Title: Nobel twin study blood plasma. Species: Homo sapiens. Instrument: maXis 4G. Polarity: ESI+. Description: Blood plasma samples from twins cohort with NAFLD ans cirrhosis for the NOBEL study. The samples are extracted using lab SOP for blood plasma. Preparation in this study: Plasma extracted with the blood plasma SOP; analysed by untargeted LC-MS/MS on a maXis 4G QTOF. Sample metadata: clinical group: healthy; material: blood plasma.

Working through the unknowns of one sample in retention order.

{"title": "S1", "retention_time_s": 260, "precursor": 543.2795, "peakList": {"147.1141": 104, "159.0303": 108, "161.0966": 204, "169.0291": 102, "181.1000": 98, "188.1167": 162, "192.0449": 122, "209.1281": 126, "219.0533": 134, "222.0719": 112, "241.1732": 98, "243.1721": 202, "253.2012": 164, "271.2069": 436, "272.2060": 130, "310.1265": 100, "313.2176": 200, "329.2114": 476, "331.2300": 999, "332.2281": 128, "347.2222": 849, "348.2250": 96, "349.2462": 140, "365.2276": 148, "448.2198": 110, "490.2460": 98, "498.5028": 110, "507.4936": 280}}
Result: Best ion formula, uncertain: C27H43O11+. This scan alone may not settle the call.

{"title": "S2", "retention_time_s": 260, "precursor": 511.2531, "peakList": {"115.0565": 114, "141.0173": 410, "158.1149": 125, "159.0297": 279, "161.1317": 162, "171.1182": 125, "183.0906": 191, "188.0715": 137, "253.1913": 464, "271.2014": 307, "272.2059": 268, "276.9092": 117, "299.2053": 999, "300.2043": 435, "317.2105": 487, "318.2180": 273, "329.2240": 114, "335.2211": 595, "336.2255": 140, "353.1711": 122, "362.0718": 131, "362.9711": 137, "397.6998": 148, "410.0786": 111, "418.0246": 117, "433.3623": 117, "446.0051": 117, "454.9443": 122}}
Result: Ion formula C26H39O10+; adduct and structure open. This scan alone may not settle the call. Much of the strong signal is not assigned to this ion.

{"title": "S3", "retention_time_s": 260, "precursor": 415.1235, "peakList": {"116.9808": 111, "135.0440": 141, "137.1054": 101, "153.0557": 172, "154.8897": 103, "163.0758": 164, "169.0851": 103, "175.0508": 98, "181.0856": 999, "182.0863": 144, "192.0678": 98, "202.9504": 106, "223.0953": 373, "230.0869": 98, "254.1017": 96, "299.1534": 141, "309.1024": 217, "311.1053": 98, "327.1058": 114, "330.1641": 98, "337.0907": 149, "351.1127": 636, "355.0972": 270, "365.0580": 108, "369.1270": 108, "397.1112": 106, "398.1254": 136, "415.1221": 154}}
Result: Best ion formula, uncertain: C18H23O11+.

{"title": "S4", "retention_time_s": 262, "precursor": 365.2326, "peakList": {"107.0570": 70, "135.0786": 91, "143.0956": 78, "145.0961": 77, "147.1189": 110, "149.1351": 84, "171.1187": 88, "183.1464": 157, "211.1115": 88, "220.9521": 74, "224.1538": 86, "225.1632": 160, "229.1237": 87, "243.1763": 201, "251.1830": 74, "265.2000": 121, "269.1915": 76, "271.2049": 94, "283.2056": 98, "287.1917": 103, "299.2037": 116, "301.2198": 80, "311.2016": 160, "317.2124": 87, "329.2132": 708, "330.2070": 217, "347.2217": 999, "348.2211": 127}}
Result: Tentatively Tetrahydrocortisone, CC12CCC(O)CC1CCC1C2C(=O)CC2(C)C1CCC2(O)C(=O)CO (C21H32O5, [M+H]+).

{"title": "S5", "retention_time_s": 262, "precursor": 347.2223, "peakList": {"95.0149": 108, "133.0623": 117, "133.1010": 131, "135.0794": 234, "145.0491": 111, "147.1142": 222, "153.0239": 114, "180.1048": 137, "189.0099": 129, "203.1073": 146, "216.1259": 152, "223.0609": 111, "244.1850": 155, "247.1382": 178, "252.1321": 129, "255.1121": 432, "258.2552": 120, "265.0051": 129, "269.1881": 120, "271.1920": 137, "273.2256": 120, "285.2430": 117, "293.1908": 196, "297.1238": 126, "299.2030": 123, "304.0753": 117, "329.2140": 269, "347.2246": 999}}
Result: Mass differences fit 3 H2O to 293.1908. Low-mass fragments fit 133.1010 C10H13+. No formula scored well. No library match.

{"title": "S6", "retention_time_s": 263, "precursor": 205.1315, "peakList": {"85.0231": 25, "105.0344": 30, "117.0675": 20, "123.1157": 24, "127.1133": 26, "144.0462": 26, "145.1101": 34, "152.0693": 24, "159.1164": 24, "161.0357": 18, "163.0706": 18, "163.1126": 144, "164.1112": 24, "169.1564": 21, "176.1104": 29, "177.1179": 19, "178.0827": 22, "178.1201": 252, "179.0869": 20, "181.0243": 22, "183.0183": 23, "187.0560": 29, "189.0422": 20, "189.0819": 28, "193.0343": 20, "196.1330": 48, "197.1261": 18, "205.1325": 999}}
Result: Ion formula C10H18N2NaO+; adduct and structure open. Another ion of the same compound would help confirm this.

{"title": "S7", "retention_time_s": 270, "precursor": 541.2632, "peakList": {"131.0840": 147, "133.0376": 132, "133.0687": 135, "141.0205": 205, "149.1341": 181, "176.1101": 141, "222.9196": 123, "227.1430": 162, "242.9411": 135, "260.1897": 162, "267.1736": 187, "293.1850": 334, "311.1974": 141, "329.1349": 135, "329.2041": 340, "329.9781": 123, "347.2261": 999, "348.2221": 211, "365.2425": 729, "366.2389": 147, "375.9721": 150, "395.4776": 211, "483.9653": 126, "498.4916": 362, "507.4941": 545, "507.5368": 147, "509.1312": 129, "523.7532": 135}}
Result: Ion formula C27H41O11+; adduct and structure open. This scan alone may not settle the call. Much of the strong signal is not assigned to this ion.

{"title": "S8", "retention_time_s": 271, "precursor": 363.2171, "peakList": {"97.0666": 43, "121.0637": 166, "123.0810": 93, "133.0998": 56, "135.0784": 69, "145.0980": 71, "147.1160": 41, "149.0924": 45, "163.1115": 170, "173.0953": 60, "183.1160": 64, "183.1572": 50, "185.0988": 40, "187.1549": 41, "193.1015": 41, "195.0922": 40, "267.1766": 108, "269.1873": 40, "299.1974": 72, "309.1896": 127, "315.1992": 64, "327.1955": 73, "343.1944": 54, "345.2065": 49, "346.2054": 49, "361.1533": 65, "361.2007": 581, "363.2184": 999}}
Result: Ion C21H31O5+, likely [M+H]+ of C21H30O5; structure open.

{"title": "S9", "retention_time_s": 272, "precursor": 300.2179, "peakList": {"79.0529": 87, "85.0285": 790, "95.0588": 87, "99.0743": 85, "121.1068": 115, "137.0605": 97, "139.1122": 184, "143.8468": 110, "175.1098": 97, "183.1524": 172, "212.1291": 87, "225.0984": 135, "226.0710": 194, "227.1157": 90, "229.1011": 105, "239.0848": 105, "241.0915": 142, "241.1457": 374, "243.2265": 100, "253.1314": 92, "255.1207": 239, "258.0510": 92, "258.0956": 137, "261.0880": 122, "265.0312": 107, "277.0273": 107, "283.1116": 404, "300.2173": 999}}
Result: Ion formula C16H30NO4+; adduct and structure open. This scan alone may not settle the call.

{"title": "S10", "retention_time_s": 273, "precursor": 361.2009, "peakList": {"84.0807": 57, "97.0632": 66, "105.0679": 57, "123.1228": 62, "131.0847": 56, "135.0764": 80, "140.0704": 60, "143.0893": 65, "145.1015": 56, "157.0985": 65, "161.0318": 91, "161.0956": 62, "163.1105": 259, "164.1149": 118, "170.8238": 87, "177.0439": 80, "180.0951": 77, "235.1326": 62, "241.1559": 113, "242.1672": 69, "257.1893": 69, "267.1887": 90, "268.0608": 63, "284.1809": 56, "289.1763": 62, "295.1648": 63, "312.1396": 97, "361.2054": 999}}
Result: Low-mass fragments fit 145.1015 C11H13+, 140.0704 C7H10NO2+, 84.0807 C5H10N+. Possible markers: 84.0807 (lysine or pipecolate immonium). No formula scored well. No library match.

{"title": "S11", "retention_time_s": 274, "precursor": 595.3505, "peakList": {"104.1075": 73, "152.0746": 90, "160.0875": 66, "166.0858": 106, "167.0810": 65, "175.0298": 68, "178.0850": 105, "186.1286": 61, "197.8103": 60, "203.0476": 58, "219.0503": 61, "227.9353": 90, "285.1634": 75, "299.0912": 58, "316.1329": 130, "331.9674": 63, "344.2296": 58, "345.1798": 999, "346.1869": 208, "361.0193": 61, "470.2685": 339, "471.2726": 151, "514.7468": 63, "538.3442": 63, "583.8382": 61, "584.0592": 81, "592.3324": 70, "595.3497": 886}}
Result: Best ion formula, uncertain: C33H47N4O6+. This scan alone may not settle the call. Confidence 0.73.
Fragment ions: 595.3497 precursor; 470.2685 C31H36NO3+; 345.1798 C19H25N2O4+; 316.1329 C21H18NO2+; 299.0912 C17H15O5+; 285.1634 C22H21+; 186.1286 C13H16N+; 178.0850 C8H10N4O+•; 167.0810 C8H11N2O2+; 166.0858 C9H12NO2+; 160.0875 C9H10N3+; 104.1075 C5H14NO+

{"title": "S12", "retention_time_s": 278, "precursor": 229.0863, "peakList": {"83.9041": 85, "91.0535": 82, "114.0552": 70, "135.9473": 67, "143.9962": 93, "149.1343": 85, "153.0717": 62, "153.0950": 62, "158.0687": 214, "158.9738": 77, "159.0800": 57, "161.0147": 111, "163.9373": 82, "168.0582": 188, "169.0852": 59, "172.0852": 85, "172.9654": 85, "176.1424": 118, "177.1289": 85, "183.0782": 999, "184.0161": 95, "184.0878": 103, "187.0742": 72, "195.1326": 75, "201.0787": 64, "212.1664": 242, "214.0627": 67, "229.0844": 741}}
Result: Low-mass fragments fit 159.0800 C11H11O+. No formula scored well. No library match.

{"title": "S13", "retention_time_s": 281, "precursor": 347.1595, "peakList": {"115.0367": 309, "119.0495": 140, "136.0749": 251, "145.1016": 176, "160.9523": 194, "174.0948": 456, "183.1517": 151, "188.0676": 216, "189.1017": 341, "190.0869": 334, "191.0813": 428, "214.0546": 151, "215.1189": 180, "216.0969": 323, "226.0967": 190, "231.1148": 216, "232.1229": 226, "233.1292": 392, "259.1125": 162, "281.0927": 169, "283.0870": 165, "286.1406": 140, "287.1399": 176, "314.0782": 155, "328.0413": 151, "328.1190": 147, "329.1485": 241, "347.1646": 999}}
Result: Mass differences fit H2O to 329.1485. Low-mass fragments fit 145.1016 C11H13+. No formula scored well. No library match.

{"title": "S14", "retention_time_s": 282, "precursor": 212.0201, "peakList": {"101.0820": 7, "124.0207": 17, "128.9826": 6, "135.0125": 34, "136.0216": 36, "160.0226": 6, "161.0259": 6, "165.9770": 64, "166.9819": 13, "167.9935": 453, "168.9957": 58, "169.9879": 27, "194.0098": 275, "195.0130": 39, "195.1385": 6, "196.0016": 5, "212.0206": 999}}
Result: Likely 2-(1,3-benzothiazol-2-ylsulfanyl)ethanol, OCCSc1nc2ccccc2s1 (C9H9NOS2, [M+H]+). This scan alone may not settle the call. Confidence 0.74.
Structure candidates for C9H9NOS2 [M+H]+, most likely first: 2-(1,3-benzothiazol-2-ylsulfanyl)ethanol, OCCSc1nc2ccccc2s1: 0.74; something else: 0.26
Fragment ions: 212.0206 precursor; 194.0098 C9H8NS2+ loss of H2O; 167.9935 C7H6NS2+ loss of C2H4O; 165.9770 C7H4NS2+ loss of C2H6O; 136.0216 C7H6NS+ loss of C2H4OS

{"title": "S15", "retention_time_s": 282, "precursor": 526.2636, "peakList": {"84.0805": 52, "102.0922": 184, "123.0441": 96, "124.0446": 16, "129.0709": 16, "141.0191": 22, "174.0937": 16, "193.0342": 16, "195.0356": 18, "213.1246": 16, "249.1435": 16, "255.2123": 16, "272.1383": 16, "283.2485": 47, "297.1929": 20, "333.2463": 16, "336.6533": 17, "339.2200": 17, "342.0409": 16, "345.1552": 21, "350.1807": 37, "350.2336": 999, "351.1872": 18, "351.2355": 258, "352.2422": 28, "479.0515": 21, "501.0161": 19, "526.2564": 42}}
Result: Best ion formula, uncertain: C26H40NO10+. This scan alone may not settle the call. Confidence 0.82.
Fragment ions: 350.2336 C20H32NO4+; 123.0441 C7H7O2+; 102.0922 C5H12NO+; 84.0805 C5H10N+

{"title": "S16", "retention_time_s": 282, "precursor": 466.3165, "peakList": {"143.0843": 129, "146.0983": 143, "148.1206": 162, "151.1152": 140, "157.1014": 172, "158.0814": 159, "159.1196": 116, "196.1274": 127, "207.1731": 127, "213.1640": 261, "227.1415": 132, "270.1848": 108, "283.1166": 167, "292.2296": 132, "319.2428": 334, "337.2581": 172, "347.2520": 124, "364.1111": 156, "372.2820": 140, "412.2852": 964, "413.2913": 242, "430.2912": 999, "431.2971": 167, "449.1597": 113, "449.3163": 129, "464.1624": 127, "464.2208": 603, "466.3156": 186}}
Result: Ion formula C26H44NO6+; adduct and structure open.

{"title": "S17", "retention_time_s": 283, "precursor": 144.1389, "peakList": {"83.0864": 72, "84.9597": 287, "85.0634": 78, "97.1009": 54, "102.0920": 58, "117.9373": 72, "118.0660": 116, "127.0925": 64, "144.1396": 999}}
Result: Best ion formula, uncertain: C8H18NO+. This scan alone may not settle the call.

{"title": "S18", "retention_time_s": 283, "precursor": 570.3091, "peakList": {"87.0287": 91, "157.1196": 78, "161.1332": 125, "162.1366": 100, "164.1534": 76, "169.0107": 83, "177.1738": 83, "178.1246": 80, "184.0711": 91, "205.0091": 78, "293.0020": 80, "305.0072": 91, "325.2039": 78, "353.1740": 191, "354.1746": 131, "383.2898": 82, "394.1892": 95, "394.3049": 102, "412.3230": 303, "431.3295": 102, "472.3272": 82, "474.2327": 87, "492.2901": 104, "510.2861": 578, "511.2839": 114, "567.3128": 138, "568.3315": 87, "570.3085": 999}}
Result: Best ion formula, uncertain: C29H48NO8S+. This scan alone may not settle the call.

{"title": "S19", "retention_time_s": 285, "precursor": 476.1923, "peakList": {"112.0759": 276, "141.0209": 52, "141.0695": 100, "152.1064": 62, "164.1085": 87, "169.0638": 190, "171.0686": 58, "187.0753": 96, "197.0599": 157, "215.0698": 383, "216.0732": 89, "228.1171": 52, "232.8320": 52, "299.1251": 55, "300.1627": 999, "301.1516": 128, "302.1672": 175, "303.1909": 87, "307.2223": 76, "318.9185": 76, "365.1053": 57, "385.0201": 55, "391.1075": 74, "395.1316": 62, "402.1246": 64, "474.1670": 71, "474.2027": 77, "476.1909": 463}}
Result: Best ion formula, uncertain: C24H30NO9+. This scan alone may not settle the call.
